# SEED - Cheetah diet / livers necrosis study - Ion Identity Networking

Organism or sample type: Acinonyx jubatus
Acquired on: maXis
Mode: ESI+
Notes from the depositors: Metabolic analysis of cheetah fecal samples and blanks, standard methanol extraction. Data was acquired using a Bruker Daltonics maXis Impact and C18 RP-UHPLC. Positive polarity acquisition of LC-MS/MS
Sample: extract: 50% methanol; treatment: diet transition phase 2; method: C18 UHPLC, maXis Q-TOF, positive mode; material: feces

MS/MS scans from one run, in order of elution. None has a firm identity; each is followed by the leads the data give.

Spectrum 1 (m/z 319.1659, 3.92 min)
MAJOR: 134.0598 [C8H8NO+] 148.0757 [C9H10NO+] 166.0867 [C9H12NO2+] 176.0701 [C10H10NO2+] 194.0816 [C10H12NO3+] | MINOR: 106.0639 120.0796 124.0741 132.0816 [C9H10N+] 135.0683 [C8H9NO+•] 136.0742 149.0830 229.0746 259.1435 [C15H19N2O2+ (C2H4O2 lost)]
Interpretation: Likely formula C17H22N2O4 ([M+H]+, ion C17H23N2O4+).

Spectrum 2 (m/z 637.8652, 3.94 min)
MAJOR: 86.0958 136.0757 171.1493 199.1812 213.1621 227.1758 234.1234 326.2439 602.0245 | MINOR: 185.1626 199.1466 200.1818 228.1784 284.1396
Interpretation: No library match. Formula: undetermined. Small ions: 171.1493 C9H19N2O+, 136.0757 C8H10NO+, 86.0958 C5H12N+. Possible markers: 136.0757 (tyrosine immonium), 86.0958 (leucine or isoleucine immonium).

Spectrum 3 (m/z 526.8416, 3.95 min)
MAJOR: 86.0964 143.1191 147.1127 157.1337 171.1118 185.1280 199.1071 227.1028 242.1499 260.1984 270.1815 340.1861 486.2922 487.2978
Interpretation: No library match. Formula: undetermined. Small ions: 157.1337 C8H17N2O+, 147.1127 C6H15N2O2+, 86.0964 C5H12N+. Possible markers: 86.0964 (leucine or isoleucine immonium).

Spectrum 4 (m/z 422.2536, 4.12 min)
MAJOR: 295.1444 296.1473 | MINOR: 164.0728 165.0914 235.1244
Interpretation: The ion is C23H36NO6+. This scan alone may not settle the call. Some main peaks are unassigned, so the spectrum may be mixed.

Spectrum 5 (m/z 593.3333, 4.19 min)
MAJOR: 343.1661 [C19H23N2O4+] 344.1730 [C19H24N2O4+•] 345.1763 468.2497 [C26H34N3O5+] 469.2561 [C26H35N3O5+•] 593.3333 [C33H45N4O6+ precursor] | MINOR: 470.2605 591.3174
Interpretation: Likely formula C33H44N4O6 ([M+H]+, ion C33H45N4O6+).
Possible structures for C33H44N4O6 [M+H]+ (probability): CCC1=C(C)C(=O)NC1CC1=NC(=Cc2[nH]c(CC3NC(=O)C(CC)C3C)c(C)c2CCC(=O)O)C(CCC(=O)O)=C1C (in silico): 12% | CCC=C(C)C(Cc1[nH]c(C=C2N=C(CC3NC(=O)C(C)=C3CC)C(C)=C2CCC(=O)O)c(CCC(=O)O)c1C)NC=O: 4% | other: 84%

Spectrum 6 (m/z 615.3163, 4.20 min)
MAJOR: 202.0844 [C10H13NNaO2+] 313.1528 [C16H22N2NaO3+] 325.1506 [C14H21N4O5+] 365.1471 366.1535 [C16H22N4O6+•] 490.2309 [C26H33N3NaO5+] 491.2390 613.2980 615.3123 [C33H44N4NaO6+ precursor] | MINOR: 190.0880 321.1608 367.1622 446.2404 [C25H33N3NaO3+] 492.2477
Interpretation: [M+Na]+ of C33H44N4O6; best candidate, uncertain: Urobilinogen, CCC1=C(C)C(Cc2[nH]c(Cc3[nH]c(CC4NC(=O)C(C)=C4CC)c(C)c3CCC(=O)O)c(CCC(=O)O)c2C)NC1=O. Class: Tetrapyrroles and derivatives.
Possible structures for C33H44N4O6 [M+Na]+ (probability): Urobilinogen, CCC1=C(C)C(Cc2[nH]c(Cc3[nH]c(CC4NC(=O)C(C)=C4CC)c(C)c3CCC(=O)O)c(CCC(=O)O)c2C)NC1=O: 60% | CCC1=C(C)C(Cc2[nH]c(Cc3[nH]c(CC4NC(=O)C(CC)=C4C)c(C)c3CCC(=O)O)c(CCC(=O)O)c2C)NC1=O: 5% | other: 35%

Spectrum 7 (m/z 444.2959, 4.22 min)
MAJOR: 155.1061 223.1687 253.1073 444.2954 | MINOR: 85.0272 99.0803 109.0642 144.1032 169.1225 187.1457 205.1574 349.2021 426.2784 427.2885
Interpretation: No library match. Formula: undetermined. Small ions: 169.1225 C10H17O2+.

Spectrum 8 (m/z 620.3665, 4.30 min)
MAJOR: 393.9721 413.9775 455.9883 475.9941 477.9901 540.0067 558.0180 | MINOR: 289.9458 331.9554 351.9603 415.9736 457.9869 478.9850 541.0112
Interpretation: The ion is C31H50N5O8+. This scan alone may not settle the call. Some main peaks are unassigned, so the spectrum may be mixed.

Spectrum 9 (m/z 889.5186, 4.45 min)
MAJOR: 227.1752 [C12H23N2O2+] 302.1503 [C16H20N3O3+] 326.2441 [C17H32N3O3+] 327.2473 [C10H31N8O4+] 425.3175 [C27H41N2O2+] 465.2122 475.2926 489.3087 588.3734 [C26H50N7O8+] 589.3829 | MINOR: 303.1545 312.2280 [C16H30N3O3+] 560.3792 889.5309
Interpretation: [M+H]+ of C47H68N8O9; a weak lead is CC(C)CC(N)C(=O)NC(CC(C)C)C(=O)NC(C(=O)NC(C(=O)NC(Cc1ccc(O)cc1)C(=O)N1CCCC1C(=O)NC(Cc1c[nH]c2ccccc12)C(=O)O)C(C)C)C(C)C or something close to it.
Possible structures for C47H68N8O9 [M+H]+ (probability): CC(C)CC(N)C(=O)NC(CC(C)C)C(=O)NC(C(=O)NC(C(=O)NC(Cc1ccc(O)cc1)C(=O)N1CCCC1C(=O)NC(Cc1c[nH]c2ccccc12)C(=O)O)C(C)C)C(C)C: 66% | other: 34%

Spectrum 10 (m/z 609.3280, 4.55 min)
MAJOR: 180.1026 [C10H14NO2+] 303.1703 [C17H23N2O3+] | MINOR: 181.1057 182.0775 [C4H12N3O5+] 287.1434 [C21H19O+] 301.1519 [C12H21N4O5+] 304.1745 353.2475 [C24H33O2+] 427.2182 [C19H31N4O7+] 484.2383 507.1723 525.1804
Interpretation: Likely formula C33H44N4O7 ([M+H]+, ion C33H45N4O7+).
Possible structures for C33H44N4O7 [M+H]+ (probability): CCC1=C(C)C(Cc2[nH]c(Cc3[nH]c(CC4NC(=O)C(C)=C4CCO)c(C)c3CCC(=O)O)c(CCC(=O)O)c2C)NC1=O: 30% | CC=C1C(=O)NC(Cc2[nH]c(Cc3[nH]c(=CC4NC(=O)C(C)C4CC)c(=CO)c3CCC(=O)O)c(CCC(=O)O)c2C)C1C: 4% | CCC1C(=O)NC(Cc2[nH]c(Cc3[nH]c(C=C4NC(=O)C(C)C4CC)c(C)c3CCC(=O)O)c(CCC(=O)O)c2C)C1=CO: 4% | other: 62%

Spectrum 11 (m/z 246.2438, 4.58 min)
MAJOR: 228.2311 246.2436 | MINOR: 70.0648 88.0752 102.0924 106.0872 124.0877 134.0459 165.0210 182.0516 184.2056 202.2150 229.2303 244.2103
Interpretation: The ion is C14H32NO2+. This scan alone may not settle the call.

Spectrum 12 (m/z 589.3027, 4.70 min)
MAJOR: 299.1399 [C17H19N2O3+] 348.2077 [C22H26N3O+] 406.2147 421.2384 464.2179 [C26H30N3O5+] 465.2238 466.2334 [C26H32N3O5+] 467.2379 589.3009 [C33H41N4O6+ precursor] | MINOR: 346.1922 [C22H24N3O+] 392.1963 [C23H26N3O3+] 405.2073 [C26H29O4+] 422.2395 447.2130
Interpretation: Likely formula C33H40N4O6 ([M+H]+, ion C33H41N4O6+). Class: Tetrapyrroles and derivatives.
Possible structures for C33H40N4O6 [M+H]+ (probability): CC=C1C(=CC2=NC(=Cc3[nH]c(CC4NC(=O)C(CC)=C4C)c(C)c3CCC(=O)O)C(CCC(=O)O)=C2C)NC(=O)C1C (in silico): 13% | other: 87%

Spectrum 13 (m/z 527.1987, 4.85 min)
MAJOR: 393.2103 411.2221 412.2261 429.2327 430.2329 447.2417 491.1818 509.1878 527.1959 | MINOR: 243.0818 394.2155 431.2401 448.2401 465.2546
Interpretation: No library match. Formula: undetermined. Losses from the precursor: H2O to 509.1878, SO3 to 447.2417.

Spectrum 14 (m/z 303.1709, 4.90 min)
MAJOR: 243.1495 [C15H19N2O+ (C2H4O2 lost)] 244.1538 303.1699 [C17H23N2O3+ precursor] | MINOR: 166.0871 [C9H12NO2+] 198.1293 214.1118 215.1183 [C13H15N2O+ (C4H8O2 lost)] 215.1533 216.1230 226.1233 [C15H16NO+ (C2H7NO2 lost)] 228.1256 [C14H16N2O+•] 229.1323 230.1420 [C14H18N2O+•] 288.1479
Interpretation: [M+H]+ of C17H22N2O3; a weak lead is CCC1=C(C)C(=O)NC1=Cc1[nH]c(C)c(CCC(=O)O)c1C or something close to it.
Possible structures for C17H22N2O3 [M+H]+ (probability): CCC1=C(C)C(=O)NC1=Cc1[nH]c(C)c(CCC(=O)O)c1C: 20% | CCC1=C(CC)C(=Cc2[nH]cc(CCC(=O)O)c2C)NC1=O: 4% | CCC1=C(C)C(=O)NC1=Cc1cc(C)c(CCCC(=O)O)[nH]1: 3% | other: 73%

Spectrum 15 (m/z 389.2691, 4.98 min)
MAJOR: 145.1016 [C11H13+] 197.1335 [C15H17+] 199.1471 209.1327 [C16H17+] 211.1478 [C16H19+] 225.1639 [C17H21+] 227.1446 245.1528 [C16H21O2+] 317.2266 [C24H29+ (H8O4 lost)] 335.2363 [C24H31O+ (3 H2O lost)] 336.2420 353.2481 [C24H33O2+ (2 H2O lost)] 354.2516 371.2563
Interpretation: Likely 7-Ketodeoxycholic acid, CC(CCC(=O)O)C1CCC2C3C(=O)CC4CC(O)CCC4(C)C3CC(O)C12C (C24H38O5, [M+H-H2O]+).
Possible structures (probability): 7-Ketodeoxycholic acid, CC(CCC(=O)O)C1CCC2C3C(=O)CC4CC(O)CCC4(C)C3CC(O)C12C as [M+H-H2O]+: 73% | 9(11),(5beta)-Cholenic acid-3alpha-ol-12-one, CC(CCC(=O)O)C1CCC2C3CCC4CC(O)CCC4(C)C3=CC(=O)C12C as [M+H]+: 4% | other: 23%
